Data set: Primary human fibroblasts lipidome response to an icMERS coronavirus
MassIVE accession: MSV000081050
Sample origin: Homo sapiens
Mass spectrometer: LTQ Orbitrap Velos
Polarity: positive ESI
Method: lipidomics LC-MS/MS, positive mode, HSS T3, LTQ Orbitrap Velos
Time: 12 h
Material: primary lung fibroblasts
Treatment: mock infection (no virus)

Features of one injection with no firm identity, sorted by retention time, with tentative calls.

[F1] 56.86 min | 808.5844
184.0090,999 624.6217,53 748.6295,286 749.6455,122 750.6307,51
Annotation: Ion formula probably C46H83NO8P+.

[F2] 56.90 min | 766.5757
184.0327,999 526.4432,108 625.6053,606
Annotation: Ion formula probably C44H81NO7P+. This ion alone may not settle the call.

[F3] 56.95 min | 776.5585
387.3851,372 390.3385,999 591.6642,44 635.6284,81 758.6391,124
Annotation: The ion is C45H79NO7P+. A better scan would help confirm this.
Fragment ions: 390.3385: C25H44NO2+ | 387.3851: C24H51O3+

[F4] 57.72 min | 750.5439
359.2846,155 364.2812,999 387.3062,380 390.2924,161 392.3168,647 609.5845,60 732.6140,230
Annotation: Ion formula probably C43H77NO7P+. A better scan would help confirm this.
Fragment ions: 392.3168: C24H42NO3+ | 387.3062: C29H39+

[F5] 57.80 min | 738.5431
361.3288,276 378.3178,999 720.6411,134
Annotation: The ion is C42H77NO7P+. A better scan would help confirm this.

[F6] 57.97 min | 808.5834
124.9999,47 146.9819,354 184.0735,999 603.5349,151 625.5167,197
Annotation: Ion formula probably C44H84NNaO8P+. A better scan would help confirm this.
Fragment ions: 146.9819: C2H5NaO4P+

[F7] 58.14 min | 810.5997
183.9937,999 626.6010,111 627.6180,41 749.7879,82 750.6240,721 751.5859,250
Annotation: Probably PC 38:4, C46H84NO8P, as [M+H]+.
Fragment ions: 751.5859: C44H82NO6P+•

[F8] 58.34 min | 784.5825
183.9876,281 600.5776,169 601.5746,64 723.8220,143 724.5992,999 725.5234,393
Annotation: Ion formula probably C44H83NO8P+. A better scan would help confirm this.
Fragment ions: 601.5746: C37H77O5+

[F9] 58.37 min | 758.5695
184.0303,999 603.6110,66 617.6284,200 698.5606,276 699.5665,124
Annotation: A weak lead: PC 34:2, C42H80NO8P, [M+H]+.

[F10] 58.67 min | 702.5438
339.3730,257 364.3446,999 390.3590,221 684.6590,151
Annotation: The ion is C39H77NO7P+. A better scan would help confirm this. Some main peaks are unassigned, so the spectrum may be mixed.

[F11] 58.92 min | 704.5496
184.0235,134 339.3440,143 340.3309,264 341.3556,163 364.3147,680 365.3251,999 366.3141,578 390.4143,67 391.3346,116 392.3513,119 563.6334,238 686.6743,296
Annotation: Ion formula probably C39H77NO7P+. The selected precursor is its M+2 isotope peak.

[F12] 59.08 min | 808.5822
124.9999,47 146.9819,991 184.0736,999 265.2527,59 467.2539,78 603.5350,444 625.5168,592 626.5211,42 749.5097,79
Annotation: Ion formula probably C44H84NNaO8P+. A better scan would help confirm this.
Fragment ions: 749.5097: C41H75NaO8P+ (loss of C3H9N) | 467.2539: C23H41NaO6P+ | 265.2527: C18H33O+ | 146.9819: C2H5NaO4P+

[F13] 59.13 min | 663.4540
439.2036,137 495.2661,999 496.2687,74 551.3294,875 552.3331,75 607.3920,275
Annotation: Likely Tris(2,4-di-tert-butylphenyl)phosphate, CC(C)(C)c1ccc(OP(=O)(Oc2ccc(C(C)(C)C)cc2C(C)(C)C)Oc2ccc(C(C)(C)C)cc2C(C)(C)C)c(C(C)(C)C)c1 or a close isomer (C42H63O4P, [M+H]+).
Fragment ions: 607.3920: C38H56O4P+ (loss of C4H8) | 551.3294: C34H48O4P+ | 495.2661: C30H40O4P+ | 439.2036: C26H32O4P+
Possible structures for C42H63O4P [M+H]+ (probability): Tris(2,4-di-tert-butylphenyl)phosphate, CC(C)(C)c1ccc(OP(=O)(Oc2ccc(C(C)(C)C)cc2C(C)(C)C)Oc2ccc(C(C)(C)C)cc2C(C)(C)C)c(C(C)(C)C)c1 0.41 | something else 0.59

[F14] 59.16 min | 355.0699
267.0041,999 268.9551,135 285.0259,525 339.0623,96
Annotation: Reads as siloxane background ion. A better scan would help confirm this.

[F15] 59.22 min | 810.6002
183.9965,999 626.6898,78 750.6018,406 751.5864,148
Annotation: Ion formula probably C46H85NO8P+. A better scan would help confirm this.
